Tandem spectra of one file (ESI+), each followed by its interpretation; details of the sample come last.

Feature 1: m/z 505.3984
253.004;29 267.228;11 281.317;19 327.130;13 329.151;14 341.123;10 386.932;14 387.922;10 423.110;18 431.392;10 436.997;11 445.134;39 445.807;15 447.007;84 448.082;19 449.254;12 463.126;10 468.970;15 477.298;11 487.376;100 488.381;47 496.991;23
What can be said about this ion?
Best ion formula, uncertain: C30H53N2O4+. This scan alone may not settle the call. Much of the strong signal is not assigned to this ion. tR 31.1 min.

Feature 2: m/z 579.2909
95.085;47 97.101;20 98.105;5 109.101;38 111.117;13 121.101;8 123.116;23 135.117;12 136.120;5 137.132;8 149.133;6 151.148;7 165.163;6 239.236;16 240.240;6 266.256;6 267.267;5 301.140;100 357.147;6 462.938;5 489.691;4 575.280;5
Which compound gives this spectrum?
Best ion formula, uncertain: C32H44NaO8+. Confidence 0.59. tR 31.2 min.
Peak assignments: 95.085 = C7H11+; 97.101 = C7H13+; 109.101 = C8H13+; 111.117 = C8H15+; 121.101 = C9H13+; 123.116 = C9H15+; 135.117 = C10H15+; 137.132 = C10H17+; 149.133 = C11H17+; 151.148 = C11H19+; 165.163 = C12H21+; 239.236 = C16H31O+; 267.267 = C18H35O+; 301.140 = C16H22NaO4+

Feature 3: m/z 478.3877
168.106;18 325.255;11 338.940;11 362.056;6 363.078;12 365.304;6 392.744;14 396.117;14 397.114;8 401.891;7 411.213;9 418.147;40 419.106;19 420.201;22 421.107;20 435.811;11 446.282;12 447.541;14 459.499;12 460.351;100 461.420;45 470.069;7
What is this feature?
Best ion formula, uncertain: C29H52NO4+. This scan alone may not settle the call. Much of the strong signal is not assigned to this ion. tR 31.3 min.

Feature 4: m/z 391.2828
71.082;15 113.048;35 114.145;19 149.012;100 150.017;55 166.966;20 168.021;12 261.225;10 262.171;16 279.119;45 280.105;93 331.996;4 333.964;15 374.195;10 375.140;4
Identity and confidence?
Ion formula C24H39O4+; adduct and structure open. This scan alone may not settle the call. Much of the strong signal is not assigned to this ion. tR 31.4 min.

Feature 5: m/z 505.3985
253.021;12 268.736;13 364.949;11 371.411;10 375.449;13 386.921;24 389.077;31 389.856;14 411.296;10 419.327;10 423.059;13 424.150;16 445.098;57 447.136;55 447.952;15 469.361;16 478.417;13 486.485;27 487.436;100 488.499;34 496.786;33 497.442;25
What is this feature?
Best ion formula, uncertain: C30H53N2O4+. This scan alone may not settle the call. Much of the strong signal is not assigned to this ion. tR 31.8 min.

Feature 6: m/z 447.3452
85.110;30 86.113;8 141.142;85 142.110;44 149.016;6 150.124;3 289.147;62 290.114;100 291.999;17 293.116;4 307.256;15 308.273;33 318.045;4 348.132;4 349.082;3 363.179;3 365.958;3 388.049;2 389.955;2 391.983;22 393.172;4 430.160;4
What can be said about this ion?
Best ion formula, uncertain: C28H47O4+. This scan alone may not settle the call. Much of the strong signal is not assigned to this ion. tR 31.8 min.

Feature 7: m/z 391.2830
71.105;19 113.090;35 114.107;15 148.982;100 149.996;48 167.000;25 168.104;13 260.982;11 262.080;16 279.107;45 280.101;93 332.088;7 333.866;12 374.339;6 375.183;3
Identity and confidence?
Ion formula C24H39O4+; adduct and structure open. This scan alone may not settle the call. Much of the strong signal is not assigned to this ion. tR 31.9 min.

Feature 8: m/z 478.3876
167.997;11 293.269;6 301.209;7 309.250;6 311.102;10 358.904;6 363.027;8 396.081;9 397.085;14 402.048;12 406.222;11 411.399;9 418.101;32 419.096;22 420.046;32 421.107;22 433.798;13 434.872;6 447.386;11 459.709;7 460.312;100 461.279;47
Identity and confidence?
Best ion formula, uncertain: C29H52NO4+. This scan alone may not settle the call. Much of the strong signal is not assigned to this ion. tR 32.0 min.

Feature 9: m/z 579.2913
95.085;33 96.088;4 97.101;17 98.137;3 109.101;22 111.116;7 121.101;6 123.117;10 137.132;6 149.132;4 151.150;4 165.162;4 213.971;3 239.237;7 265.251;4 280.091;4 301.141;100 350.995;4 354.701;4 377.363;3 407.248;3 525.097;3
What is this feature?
Best ion formula, uncertain: C32H44NaO8+. Confidence 0.59. tR 32.1 min.
Peak assignments: 95.085 = C7H11+; 97.101 = C7H13+; 109.101 = C8H13+; 111.116 = C8H15+; 121.101 = C9H13+; 123.117 = C9H15+; 137.132 = C10H17+; 149.132 = C11H17+; 239.237 = C16H31O+; 265.251 = C18H33O+; 301.141 = C16H22NaO4+

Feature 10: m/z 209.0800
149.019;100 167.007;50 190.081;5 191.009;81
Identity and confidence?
Best ion formula, uncertain: C11H13O4+. This scan alone may not settle the call. Much of the strong signal is not assigned to this ion. tR 32.4 min.

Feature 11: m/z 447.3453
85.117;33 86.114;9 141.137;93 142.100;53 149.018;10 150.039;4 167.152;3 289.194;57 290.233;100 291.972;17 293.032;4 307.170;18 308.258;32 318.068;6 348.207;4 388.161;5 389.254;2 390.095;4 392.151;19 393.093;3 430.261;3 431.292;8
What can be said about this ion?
Best ion formula, uncertain: C28H47O4+. This scan alone may not settle the call. Much of the strong signal is not assigned to this ion. tR 32.5 min.

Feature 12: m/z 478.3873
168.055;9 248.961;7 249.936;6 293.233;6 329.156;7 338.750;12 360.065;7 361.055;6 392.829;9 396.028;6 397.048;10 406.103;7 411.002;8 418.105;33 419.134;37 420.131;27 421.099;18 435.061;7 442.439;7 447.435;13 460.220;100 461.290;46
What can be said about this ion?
Best ion formula, uncertain: C29H52NO4+. Much of the strong signal is not assigned to this ion. tR 32.5 min.

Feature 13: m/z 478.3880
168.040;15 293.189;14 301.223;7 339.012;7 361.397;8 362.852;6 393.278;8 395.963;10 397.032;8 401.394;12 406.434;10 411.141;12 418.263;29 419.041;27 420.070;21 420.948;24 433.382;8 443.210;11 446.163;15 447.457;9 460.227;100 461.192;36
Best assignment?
Best ion formula, uncertain: C29H52NO4+. This scan alone may not settle the call. Much of the strong signal is not assigned to this ion. tR 32.8 min.

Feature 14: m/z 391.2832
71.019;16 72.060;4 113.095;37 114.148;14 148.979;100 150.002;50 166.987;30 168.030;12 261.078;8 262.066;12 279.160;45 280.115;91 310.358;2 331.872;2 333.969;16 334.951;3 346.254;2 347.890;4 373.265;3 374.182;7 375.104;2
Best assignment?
Best ion formula, uncertain: C24H39O4+. Much of the strong signal is not assigned to this ion. tR 32.9 min.

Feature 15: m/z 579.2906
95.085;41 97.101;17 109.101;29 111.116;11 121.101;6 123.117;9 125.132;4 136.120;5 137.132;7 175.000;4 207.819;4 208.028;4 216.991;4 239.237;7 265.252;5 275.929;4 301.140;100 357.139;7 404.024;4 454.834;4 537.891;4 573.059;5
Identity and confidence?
Best ion formula, uncertain: C32H44NaO8+. Confidence 0.59. tR 32.9 min.
Peak assignments: 95.085 = C7H11+; 97.101 = C7H13+; 109.101 = C8H13+; 111.116 = C8H15+; 121.101 = C9H13+; 123.117 = C9H15+; 125.132 = C9H17+; 137.132 = C10H17+; 175.000 = C7H4NaO4+; 239.237 = C16H31O+; 265.252 = C18H33O+; 301.140 = C16H22NaO4+

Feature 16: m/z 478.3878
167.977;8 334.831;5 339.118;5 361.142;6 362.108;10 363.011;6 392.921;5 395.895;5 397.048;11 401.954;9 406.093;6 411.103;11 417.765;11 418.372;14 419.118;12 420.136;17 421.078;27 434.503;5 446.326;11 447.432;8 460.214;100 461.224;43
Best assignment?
Best ion formula, uncertain: C29H52NO4+. This scan alone may not settle the call. Much of the strong signal is not assigned to this ion. tR 33.3 min.

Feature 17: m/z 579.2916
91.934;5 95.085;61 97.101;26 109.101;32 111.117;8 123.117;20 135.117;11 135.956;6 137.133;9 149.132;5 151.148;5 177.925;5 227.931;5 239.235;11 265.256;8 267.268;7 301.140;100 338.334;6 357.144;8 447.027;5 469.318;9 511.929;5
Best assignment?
Best ion formula, uncertain: C32H44NaO8+. Confidence 0.59. tR 33.4 min.
Peak assignments: 95.085 = C7H11+; 97.101 = C7H13+; 109.101 = C8H13+; 111.117 = C8H15+; 123.117 = C9H15+; 135.117 = C10H15+; 137.133 = C10H17+; 149.132 = C11H17+; 151.148 = C11H19+; 267.268 = C18H35O+; 301.140 = C16H22NaO4+; 357.144 = C22H22NaO3+

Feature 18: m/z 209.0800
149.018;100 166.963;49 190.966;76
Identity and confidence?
Best ion formula, uncertain: C11H13O4+. This scan alone may not settle the call. Much of the strong signal is not assigned to this ion. tR 33.6 min.

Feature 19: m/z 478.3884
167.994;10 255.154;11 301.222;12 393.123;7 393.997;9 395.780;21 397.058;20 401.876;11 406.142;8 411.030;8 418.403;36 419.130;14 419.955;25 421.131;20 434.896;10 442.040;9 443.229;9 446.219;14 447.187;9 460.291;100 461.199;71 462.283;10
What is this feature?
Best ion formula, uncertain: C29H52NO4+. This scan alone may not settle the call. Much of the strong signal is not assigned to this ion. tR 33.7 min.

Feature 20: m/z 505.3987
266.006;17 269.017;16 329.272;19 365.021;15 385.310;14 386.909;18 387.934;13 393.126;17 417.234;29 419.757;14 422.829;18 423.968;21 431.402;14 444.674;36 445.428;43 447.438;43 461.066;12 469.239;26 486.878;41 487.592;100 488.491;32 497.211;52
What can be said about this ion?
Best ion formula, uncertain: C30H53N2O4+. This scan alone may not settle the call. tR 34.0 min.

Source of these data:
Organism: Homo sapiens
Instrument: LTQ Velos ETD
Sample: material: blood plasma; clinical group: undiagnosed disease network participant (proband or relative); method: LC-MS/MS lipidomics, positive mode
Data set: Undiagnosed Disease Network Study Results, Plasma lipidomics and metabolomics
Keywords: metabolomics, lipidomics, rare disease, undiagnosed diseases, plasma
